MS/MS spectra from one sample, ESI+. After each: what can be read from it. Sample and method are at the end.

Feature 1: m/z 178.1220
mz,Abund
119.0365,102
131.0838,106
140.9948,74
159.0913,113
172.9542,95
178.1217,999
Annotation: Best ion formula, uncertain: C11H16NO+. RT = 5.7 min

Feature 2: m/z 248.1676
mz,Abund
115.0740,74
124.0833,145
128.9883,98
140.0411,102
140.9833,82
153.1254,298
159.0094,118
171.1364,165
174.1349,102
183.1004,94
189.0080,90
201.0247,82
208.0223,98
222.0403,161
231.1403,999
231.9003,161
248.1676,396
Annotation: Best ion formula, uncertain: C12H26NO2S+. This scan alone may not settle the call. RT = 5.7 min.
Peak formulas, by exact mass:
- 115.0740: C6H11O2+ loss of C6H15NS
- 171.1364: C10H19O2+ loss of C2H7NS
- 231.1403: C12H23O2S+ loss of NH3
- 248.1676: C12H26NO2S+ (precursor)

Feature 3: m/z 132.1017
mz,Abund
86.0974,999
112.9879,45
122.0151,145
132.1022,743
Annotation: Ion formula C6H14NO2+; adduct and structure open. This scan alone may not settle the call. RT = 5.9 min

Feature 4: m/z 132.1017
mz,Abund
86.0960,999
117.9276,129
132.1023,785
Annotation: Ion C6H14NO2+, likely [M+H]+ of C6H13NO2; structure open. Likely class: Carboxylic acids and derivatives. This scan alone may not settle the call. RT = 5.9 min.
Peak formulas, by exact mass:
- 86.0960: C5H12N+ loss of CH2O2
- 132.1023: C6H14NO2+ (precursor)
Chance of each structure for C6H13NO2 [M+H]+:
- 2-(propylamino)propanoic acid, CCCNC(C)C(=O)O 0.08
- Leucine, CC(C)CC(N)C(=O)O 0.07
- something else 0.85

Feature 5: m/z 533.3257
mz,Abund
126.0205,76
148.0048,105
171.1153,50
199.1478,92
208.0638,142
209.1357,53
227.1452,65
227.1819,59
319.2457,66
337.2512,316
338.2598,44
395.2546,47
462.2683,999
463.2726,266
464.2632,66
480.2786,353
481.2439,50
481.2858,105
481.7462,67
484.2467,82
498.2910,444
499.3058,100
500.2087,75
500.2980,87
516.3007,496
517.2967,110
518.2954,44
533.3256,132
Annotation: [M+NH4]+ of C26H45NO7S; probably Taurocholic acid, CC(CCC(=O)NCCS(=O)(=O)O)C1CCC2C3C(O)CC4CC(O)CCC4(C)C3CC(O)C12C or a near isomer. Likely class: Steroids and steroid derivatives. RT = 5.9 min.
Peak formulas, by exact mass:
- 148.0048: C4H6NO3S+
- 171.1153: C13H15+
- 199.1478: C15H19+
- 208.0638: C7H14NO4S+
- 209.1357: C13H21S+
- 227.1452: C13H23OS+
- 227.1819: C14H27S+
- 462.2683: C26H40NO4S+ loss of H9NO3
- 464.2632: C22H42NO7S+ loss of C4H7N
- 480.2786: C26H42NO5S+ loss of 2 H2O + NH3
- 481.2858: C26H43NO5S+•
- 516.3007: C26H46NO7S+ loss of NH3
- 533.3256: C26H49N2O7S+ (precursor)
Chance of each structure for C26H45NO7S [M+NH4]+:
- Taurocholic acid, CC(CCC(=O)NCCS(=O)(=O)O)C1CCC2C3C(O)CC4CC(O)CCC4(C)C3CC(O)C12C 0.36
- CC(CCC(=O)NCCS(=O)(=O)O)C1CCC2C3(O)CCC4CC(O)CCC4(C)C3CC(O)C12C 0.09
- CC(CCC(=O)NCCS(=O)(=O)O)C1CCC2C3C(O)CC4CC(O)CCC4(C)C3(O)CCC12C 0.05
- CC1CC(O)CC2CC(O)C3C(CC(O)C4(C)C(C(C)CCC(=O)NCCS(=O)(=O)O)CCC34)C12 0.05
- CC(CCC(=O)NCCS(=O)(=O)O)C1C(O)CC2C3C(O)CC4CC(O)CCC4(C)C3CCC21C 0.04
- something else 0.41

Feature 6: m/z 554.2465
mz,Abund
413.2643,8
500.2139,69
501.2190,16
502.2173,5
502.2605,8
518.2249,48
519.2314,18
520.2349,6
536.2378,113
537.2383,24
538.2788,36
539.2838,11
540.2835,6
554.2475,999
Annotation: Losses from the precursor: 2 H2O to 518.2249, 3 H2O to 500.2139. RT = 5.9 min

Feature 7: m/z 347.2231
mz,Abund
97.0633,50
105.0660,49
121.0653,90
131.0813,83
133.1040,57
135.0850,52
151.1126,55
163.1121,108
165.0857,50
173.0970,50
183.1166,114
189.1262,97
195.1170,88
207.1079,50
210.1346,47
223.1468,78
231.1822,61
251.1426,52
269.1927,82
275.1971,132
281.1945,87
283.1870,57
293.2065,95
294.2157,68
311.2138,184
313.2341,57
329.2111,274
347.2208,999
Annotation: Best ion formula, uncertain: C21H31O4+. RT = 6.0 min

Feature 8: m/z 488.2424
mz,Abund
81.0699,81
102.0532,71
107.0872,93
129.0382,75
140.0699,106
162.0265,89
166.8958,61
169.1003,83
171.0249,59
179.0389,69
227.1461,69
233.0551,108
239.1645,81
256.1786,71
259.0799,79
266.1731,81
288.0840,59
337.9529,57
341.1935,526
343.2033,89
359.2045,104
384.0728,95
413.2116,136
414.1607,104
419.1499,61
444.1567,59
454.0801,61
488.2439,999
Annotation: Losses from the precursor: C2H5NO2 to 413.2116. RT = 6.0 min

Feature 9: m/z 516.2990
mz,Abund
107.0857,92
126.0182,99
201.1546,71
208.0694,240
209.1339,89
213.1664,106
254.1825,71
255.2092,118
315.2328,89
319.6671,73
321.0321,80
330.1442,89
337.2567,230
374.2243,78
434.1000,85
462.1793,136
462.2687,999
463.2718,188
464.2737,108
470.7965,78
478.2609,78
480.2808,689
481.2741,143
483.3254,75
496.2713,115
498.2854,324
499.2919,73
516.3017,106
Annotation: [M+H]+ of C26H45NO7S; a weak lead is Taurocholic acid, CC(CCC(=O)NCCS(=O)(=O)O)C1CCC2C3C(O)CC4CC(O)CCC4(C)C3CC(O)C12C or something close to it. Likely class: Steroids and steroid derivatives. RT = 6.0 min.
Peak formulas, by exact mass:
- 107.0857: C8H11+
- 126.0182: C5H4NO3+
- 209.1339: C13H21S+
- 213.1664: C13H25S+
- 255.2092: C19H27+
- 462.2687: C26H40NO4S+ loss of 3 H2O
- 498.2854: C26H44NO6S+ loss of H2O
- 516.3017: C26H46NO7S+ (precursor)
Chance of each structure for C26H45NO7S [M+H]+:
- CC(CCC(=O)NCCS(=O)(=O)O)C1C(O)CC2C3C(O)CC4CC(O)CCC4(C)C3CCC21C 0.08
- CC(CCC(=O)NCCS(=O)(=O)O)C1CCC2C3(O)CCC4CC(O)CCC4(C)C3CC(O)C12C 0.07
- Taurocholic acid, CC(CCC(=O)NCCS(=O)(=O)O)C1CCC2C3C(O)CC4CC(O)CCC4(C)C3CC(O)C12C 0.04
- taurohyocholic acid, CC(CCC(=O)NCCS(=O)(=O)O)C1CCC2C3C(O)C(O)C4CC(O)CCC4(C)C3CCC12C 0.04
- something else 0.77

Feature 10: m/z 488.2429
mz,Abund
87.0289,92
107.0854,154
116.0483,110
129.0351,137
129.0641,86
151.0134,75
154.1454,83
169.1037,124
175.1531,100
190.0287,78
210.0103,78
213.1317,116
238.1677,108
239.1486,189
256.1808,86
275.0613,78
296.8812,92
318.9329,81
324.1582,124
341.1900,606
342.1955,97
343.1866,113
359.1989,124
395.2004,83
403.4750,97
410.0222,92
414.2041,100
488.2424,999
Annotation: Losses from the precursor: C5H7NO3 to 359.1989. RT = 6.0 min

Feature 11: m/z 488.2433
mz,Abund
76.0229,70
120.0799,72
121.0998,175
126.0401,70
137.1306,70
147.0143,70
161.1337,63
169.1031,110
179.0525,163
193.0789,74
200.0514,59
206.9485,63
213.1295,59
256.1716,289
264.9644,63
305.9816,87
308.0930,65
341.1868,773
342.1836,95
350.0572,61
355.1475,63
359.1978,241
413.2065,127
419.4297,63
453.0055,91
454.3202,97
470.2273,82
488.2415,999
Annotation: Losses from the precursor: C5H7NO3 to 359.1978, C6H10O4 to 342.1836. RT = 6.1 min

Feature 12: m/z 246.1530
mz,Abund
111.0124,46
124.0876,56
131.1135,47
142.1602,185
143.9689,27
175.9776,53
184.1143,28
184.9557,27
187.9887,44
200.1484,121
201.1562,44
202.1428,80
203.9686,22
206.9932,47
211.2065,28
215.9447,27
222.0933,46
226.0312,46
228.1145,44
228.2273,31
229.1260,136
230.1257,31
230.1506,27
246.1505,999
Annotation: Best ion formula, uncertain: C12H24NO2S+. This scan alone may not settle the call. RT = 6.1 min

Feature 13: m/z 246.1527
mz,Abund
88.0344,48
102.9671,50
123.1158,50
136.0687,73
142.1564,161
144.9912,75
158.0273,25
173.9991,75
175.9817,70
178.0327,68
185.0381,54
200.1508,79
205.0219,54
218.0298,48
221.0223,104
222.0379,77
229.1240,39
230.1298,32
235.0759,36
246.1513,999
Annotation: Best ion formula, uncertain: C12H24NO2S+. This scan alone may not settle the call. RT = 6.1 min

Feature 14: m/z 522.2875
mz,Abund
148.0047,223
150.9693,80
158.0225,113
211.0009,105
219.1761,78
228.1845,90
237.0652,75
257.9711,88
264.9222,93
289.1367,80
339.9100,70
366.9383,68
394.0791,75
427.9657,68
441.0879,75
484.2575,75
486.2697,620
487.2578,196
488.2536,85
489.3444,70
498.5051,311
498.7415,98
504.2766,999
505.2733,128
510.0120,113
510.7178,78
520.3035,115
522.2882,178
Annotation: [M+Na]+ of C26H45NO6S; probably Taurodeoxycholic acid, CC(CCC(=O)NCCS(=O)(=O)O)C1CCC2C3CCC4CC(O)CCC4(C)C3CC(O)C12C or a near isomer. RT = 6.1 min

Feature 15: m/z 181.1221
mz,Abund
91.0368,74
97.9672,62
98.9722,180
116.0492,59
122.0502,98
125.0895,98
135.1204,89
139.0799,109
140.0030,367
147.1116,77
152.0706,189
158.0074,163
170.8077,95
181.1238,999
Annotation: Not annotated. RT = 6.1 min

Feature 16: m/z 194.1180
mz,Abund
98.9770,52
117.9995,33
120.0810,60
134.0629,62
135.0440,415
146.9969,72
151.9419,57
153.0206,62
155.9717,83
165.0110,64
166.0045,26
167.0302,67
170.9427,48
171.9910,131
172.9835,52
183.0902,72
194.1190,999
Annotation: Losses from the precursor: C3H9N to 135.0440. RT = 6.2 min

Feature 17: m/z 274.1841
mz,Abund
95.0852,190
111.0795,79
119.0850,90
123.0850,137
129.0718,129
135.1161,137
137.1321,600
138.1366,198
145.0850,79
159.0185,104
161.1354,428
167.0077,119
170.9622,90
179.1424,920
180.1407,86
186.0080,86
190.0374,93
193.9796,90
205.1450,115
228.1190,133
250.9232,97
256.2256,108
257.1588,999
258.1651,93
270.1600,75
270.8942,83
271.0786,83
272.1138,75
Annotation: Unknown. RT = 6.2 min

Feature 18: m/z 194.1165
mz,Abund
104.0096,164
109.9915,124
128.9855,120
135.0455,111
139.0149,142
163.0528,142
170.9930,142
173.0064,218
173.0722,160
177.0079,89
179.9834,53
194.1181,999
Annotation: Best ion formula, uncertain: C11H16NO2+. This scan alone may not settle the call. RT = 6.2 min

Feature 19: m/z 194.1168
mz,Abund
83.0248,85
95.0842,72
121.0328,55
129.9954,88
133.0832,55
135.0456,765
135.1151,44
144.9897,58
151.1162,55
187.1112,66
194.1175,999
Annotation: Best ion formula, uncertain: C11H16NO2+. RT = 6.2 min

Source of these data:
Organism: Mus musculus
Acquired on: maXis
This injection: health: autism spectrum disorder model
Data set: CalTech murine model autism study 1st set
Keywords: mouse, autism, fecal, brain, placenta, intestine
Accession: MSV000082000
